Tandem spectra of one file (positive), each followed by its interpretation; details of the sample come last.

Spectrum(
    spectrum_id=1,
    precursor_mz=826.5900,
    msms=[(67.054, 22), (79.055, 22), (81.070, 21), (83.086, 25), (86.097, 487, "C5H12N+"), (91.054, 34), (91.954, 52), (95.086, 25), (146.982, 737), (151.080, 20), (164.993, 22), (184.074, 943, "C5H15NO4P+"), (441.244, 24), (511.223, 34), (621.492, 134), (643.365, 41), (643.471, 999, "C36H68O7P+"), (767.466, 92)]
)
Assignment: Probably PC 38:4;O, C46H84NO9P, as [M+H]+. The spectrum may be mixed. RT = 454 s Energy setting: 27.5.

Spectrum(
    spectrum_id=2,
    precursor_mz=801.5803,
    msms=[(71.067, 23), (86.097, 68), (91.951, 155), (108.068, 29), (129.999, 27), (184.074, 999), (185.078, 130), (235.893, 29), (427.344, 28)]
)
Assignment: A weak lead: PC 36:3;O, C44H82NO9P, [M+H]+. What was isolated is the M+1 isotope of that ion. RT = 454 s Energy setting: 27.5.

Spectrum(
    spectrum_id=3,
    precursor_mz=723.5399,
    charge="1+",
    msms=[(52.938, 49), (86.097, 152, "C5H12N+"), (91.949, 205), (146.983, 143, "C2H5NaO4P+"), (184.074, 999), (185.078, 240), (186.080, 77), (301.070, 65), (409.699, 67), (423.965, 68), (540.476, 825), (664.469, 250, "C36H68NNaO6P+ (C3H9N lost)"), (723.544, 80, "C39H77N2NaO6P+ precursor")]
)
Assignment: Tentative composition C39H77N2NaO6P+. RT = 454 s Energy setting: 27.5.

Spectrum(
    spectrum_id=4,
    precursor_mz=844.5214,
    msms=[(86.097, 490, "C5H12N+"), (91.950, 783), (162.956, 999, "C2H5KO4P+"), (182.865, 124), (184.075, 174), (214.874, 140), (222.015, 327), (569.947, 134), (667.219, 169)]
)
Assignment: A weak lead: PC 38:6, C46H80NO8P, [M+K]+. Another ion of the same compound would help confirm this. RT = 454 s Energy setting: 27.5.

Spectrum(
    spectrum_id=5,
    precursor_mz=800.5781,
    msms=[(86.097, 83, "C5H12N+"), (91.947, 39), (91.953, 147), (104.108, 23), (184.074, 999, "C5H15NO4P+")]
)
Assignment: A weak lead: PC 36:3;O, C44H82NO9P, [M+H]+. RT = 456 s Energy setting: 27.5.

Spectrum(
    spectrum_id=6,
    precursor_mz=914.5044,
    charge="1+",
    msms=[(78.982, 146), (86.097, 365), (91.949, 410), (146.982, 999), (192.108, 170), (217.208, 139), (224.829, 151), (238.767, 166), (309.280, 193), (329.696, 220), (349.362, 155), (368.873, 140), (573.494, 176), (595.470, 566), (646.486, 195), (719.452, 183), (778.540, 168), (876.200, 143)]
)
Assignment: Small ions: 86.097 C5H12N+. RT = 457 s Energy setting: 27.5.

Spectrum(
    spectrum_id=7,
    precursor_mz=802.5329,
    msms=[(81.070, 40, "C6H9+"), (86.097, 492, "C5H12N+"), (91.953, 159), (104.107, 36), (105.070, 33), (121.102, 33), (146.982, 960, "C2H5NaO4P+"), (184.074, 847), (188.010, 44, "C4H8NNaO4P+"), (203.180, 29), (311.259, 108), (489.241, 54, "C25H39NaO6P+"), (551.707, 29), (597.484, 121), (619.472, 999), (619.576, 46, "C42H76NaO+"), (743.463, 139, "C41H69NaO8P+ (C3H9N lost)"), (802.522, 30)]
)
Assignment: Probably PC 36:5, C44H78NO8P, as [M+Na]+. RT = 460 s Energy setting: 27.5.

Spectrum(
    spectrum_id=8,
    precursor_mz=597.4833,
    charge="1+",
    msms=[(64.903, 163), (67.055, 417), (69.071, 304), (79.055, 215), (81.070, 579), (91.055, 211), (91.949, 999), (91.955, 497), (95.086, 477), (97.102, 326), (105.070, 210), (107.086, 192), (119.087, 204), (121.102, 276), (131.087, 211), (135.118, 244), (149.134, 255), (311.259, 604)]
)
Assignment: Small ions: 149.134 C11H17+, 135.118 C10H15+, 131.087 C10H11+, 121.102 C9H13+, 119.087 C9H11+, 107.086 C8H11+, 105.070 C8H9+, 97.102 C7H13+, 95.086 C7H11+, 91.055 C7H7+, 81.070 C6H9+, 79.055 C6H7+, 69.071 C5H9+, 67.055 C5H7+. RT = 461 s Energy setting: 27.5.

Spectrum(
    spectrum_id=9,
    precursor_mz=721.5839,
    msms=[(91.952, 47), (184.074, 999, "C5H15NO4P+")]
)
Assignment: Ion C39H82N2O7P+, likely [M+H]+ of C39H81N2O7P; structure open. RT = 464 s Energy setting: 27.5.

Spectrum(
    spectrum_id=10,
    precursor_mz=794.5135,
    msms=[(86.097, 186, "C5H12N+"), (91.952, 91), (162.956, 245, "C2H5KO4P+"), (181.021, 25), (184.074, 999), (185.077, 198), (186.080, 81), (568.897, 25)]
)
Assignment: Tentative composition C42H78KNO8P+. Another ion of the same compound would help confirm this. RT = 464 s Energy setting: 27.5.

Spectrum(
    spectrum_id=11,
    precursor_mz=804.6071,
    msms=[(86.097, 53, "C5H12N+"), (184.074, 999, "C5H15NO4P+"), (185.077, 25)]
)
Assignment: Ion C44H87NO9P+, likely [M+H]+ of C44H86NO9P; structure open. Likely class: Glycerophospholipids. The spectrum may be mixed. RT = 467 s Energy setting: 27.5.

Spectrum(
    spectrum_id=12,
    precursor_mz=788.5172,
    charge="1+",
    msms=[(67.055, 140, "C5H7+"), (79.055, 141, "C6H7+"), (81.070, 181, "C6H9+"), (91.055, 127, "C7H7+"), (91.951, 355), (93.070, 188, "C7H9+"), (95.086, 164, "C7H11+"), (107.086, 218, "C8H11+"), (119.086, 133, "C9H11+"), (131.085, 146, "C10H11+"), (133.102, 126, "C10H13+"), (135.116, 97, "C10H15+"), (147.118, 113, "C11H15+"), (184.074, 999, "C5H15NO4P+"), (203.182, 144, "C15H23+"), (361.273, 104, "C23H37O3+"), (647.503, 268), (724.289, 99)]
)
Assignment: Tentative composition C45H75NO8P+. Likely class: Glycerophospholipids. RT = 467 s Energy setting: 27.5.

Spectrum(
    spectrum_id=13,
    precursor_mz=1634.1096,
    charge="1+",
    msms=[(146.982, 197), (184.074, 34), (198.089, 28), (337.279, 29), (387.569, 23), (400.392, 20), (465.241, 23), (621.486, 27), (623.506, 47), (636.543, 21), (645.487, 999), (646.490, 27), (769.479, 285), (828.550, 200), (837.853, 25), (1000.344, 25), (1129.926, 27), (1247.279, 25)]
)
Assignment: Composition C92H160N2NaO16P2+; not identified further. Another ion of the same compound would help confirm this. Much of the strong signal is not assigned to this ion. RT = 470 s Energy setting: 27.5.

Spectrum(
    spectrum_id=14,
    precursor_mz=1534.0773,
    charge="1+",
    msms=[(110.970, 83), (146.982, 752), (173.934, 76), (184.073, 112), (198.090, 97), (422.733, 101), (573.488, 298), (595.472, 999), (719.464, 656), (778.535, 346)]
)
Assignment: Composition C84H156N2NaO16P2+; not identified further. Another ion of the same compound would help confirm this. Much of the strong signal is not assigned to this ion. RT = 471 s Energy setting: 27.5.

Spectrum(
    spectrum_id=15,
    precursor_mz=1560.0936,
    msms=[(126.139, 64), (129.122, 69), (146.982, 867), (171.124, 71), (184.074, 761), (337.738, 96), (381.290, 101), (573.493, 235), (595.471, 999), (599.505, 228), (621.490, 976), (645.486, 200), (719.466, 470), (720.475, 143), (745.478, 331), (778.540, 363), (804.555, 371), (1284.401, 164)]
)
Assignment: Tentative composition C88H157N2O16P2+. Another ion of the same compound would help confirm this. Much of the strong signal is not assigned to this ion. RT = 471 s Energy setting: 27.5.

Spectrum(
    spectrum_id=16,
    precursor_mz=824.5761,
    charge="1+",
    msms=[(63.052, 38), (91.948, 70), (91.954, 109), (149.007, 40), (184.074, 999, "C5H15NO4P+"), (184.775, 47), (255.934, 49), (280.738, 47), (319.014, 51), (537.880, 49), (602.188, 53)]
)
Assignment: Tentative composition C46H83NO9P+. RT = 471 s Energy setting: 27.5.

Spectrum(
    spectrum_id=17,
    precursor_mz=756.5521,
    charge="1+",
    msms=[(86.097, 38), (184.074, 999, "C5H15NO4P+")]
)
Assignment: Ion C42H79NO8P+, likely [M+H]+ of C42H78NO8P; structure open. Likely class: Glycerophospholipids. RT = 473 s Energy setting: 27.5.

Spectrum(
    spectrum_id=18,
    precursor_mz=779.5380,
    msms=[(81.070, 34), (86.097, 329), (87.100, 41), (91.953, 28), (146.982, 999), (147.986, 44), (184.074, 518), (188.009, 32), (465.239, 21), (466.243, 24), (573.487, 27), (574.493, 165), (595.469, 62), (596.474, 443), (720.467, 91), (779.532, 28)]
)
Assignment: Probably PC 34:3, C42H78NO8P, as [M+Na]+. What was isolated is the M+1 isotope of that ion. RT = 474 s Energy setting: 27.5.

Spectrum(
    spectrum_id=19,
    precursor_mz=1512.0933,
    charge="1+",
    msms=[(125.001, 26), (184.074, 999, "C5H15NO4P+"), (215.174, 25), (323.089, 24), (427.669, 23), (519.049, 25)]
)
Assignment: Probably PC 34:3, C42H78NO8P, as [2M+H]+. Another ion of the same compound would help confirm this. RT = 474 s Energy setting: 27.5.

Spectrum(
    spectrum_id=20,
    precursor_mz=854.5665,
    msms=[(86.097, 54, "C5H12N+"), (91.950, 410), (91.956, 70), (106.853, 51), (146.982, 133, "C2H5NaO4P+"), (184.074, 999), (279.955, 48), (541.684, 53), (650.414, 62, "C34H62NNaO7P+"), (671.493, 99)]
)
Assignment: Tentative composition C48H82NNaO8P+. Likely class: Glycerophospholipids. RT = 478 s Energy setting: 27.5.

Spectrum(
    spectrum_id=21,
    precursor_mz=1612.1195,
    msms=[(125.000, 26), (146.982, 97), (184.074, 999, "C5H15NO4P+"), (198.090, 41, "C6H17NO4P+"), (502.332, 21), (621.486, 105), (622.491, 94), (623.501, 26), (645.487, 84), (646.495, 85), (647.497, 43), (745.480, 30), (746.484, 31), (770.483, 45), (804.553, 42), (805.564, 33), (806.578, 38)]
)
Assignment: A weak lead: PC 38:6, C46H80NO8P, [2M+H]+. Another ion of the same compound would help confirm this. RT = 480 s Energy setting: 27.5.

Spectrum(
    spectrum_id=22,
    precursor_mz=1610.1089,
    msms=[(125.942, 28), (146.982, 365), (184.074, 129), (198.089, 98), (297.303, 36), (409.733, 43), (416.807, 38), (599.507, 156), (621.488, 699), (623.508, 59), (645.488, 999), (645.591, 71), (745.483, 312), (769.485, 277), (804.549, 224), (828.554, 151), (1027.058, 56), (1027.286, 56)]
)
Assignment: Tentative composition C90H160N2NaO16P2+. Another ion of the same compound would help confirm this. Much of the strong signal is not assigned to this ion. RT = 480 s Energy setting: 27.5.

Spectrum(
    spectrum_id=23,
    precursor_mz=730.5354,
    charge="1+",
    msms=[(86.097, 39), (91.949, 30), (184.074, 999, "C5H15NO4P+")]
)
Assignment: Tentative composition C40H77NO8P+. Likely class: Glycerophospholipids. RT = 480 s Energy setting: 27.5.

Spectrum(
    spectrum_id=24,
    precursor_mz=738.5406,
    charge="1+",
    msms=[(86.097, 53, "C5H12N+"), (91.951, 34), (184.074, 999, "C5H15NO4P+")]
)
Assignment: Ion C42H77NO7P+, likely [M+H]+ of C42H76NO7P; structure open. RT = 480 s Energy setting: 27.5.

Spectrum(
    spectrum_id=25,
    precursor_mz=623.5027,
    msms=[(67.055, 634, "C5H7+"), (69.070, 389, "C5H9+"), (79.054, 428, "C6H7+"), (81.070, 818, "C6H9+"), (83.086, 323, "C6H11+"), (91.054, 576, "C7H7+"), (91.947, 305), (91.954, 999), (93.070, 400, "C7H9+"), (95.086, 918, "C7H11+"), (105.070, 422, "C8H9+"), (107.086, 234, "C8H11+"), (109.101, 283, "C8H13+"), (119.086, 392, "C9H11+"), (121.102, 337, "C9H13+"), (123.117, 345, "C9H15+"), (133.102, 296, "C10H13+"), (337.275, 504, "C21H37O3+")]
)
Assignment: Composition C41H67O4+; not identified further. Likely class: Glycerolipids. A better scan would help confirm this. RT = 481 s Energy setting: 27.5.

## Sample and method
Organism or sample type: Mus musculus
Instrument: Thermo Q Exactive Orbitrap
Study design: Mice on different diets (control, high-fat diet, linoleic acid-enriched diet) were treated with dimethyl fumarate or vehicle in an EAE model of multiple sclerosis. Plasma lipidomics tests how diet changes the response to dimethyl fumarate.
Material: blood plasma
Medium: high-fat diet
Treatment: dimethyl fumarate
Sample metadata: sample source: Plasma; diet: HFD
Title: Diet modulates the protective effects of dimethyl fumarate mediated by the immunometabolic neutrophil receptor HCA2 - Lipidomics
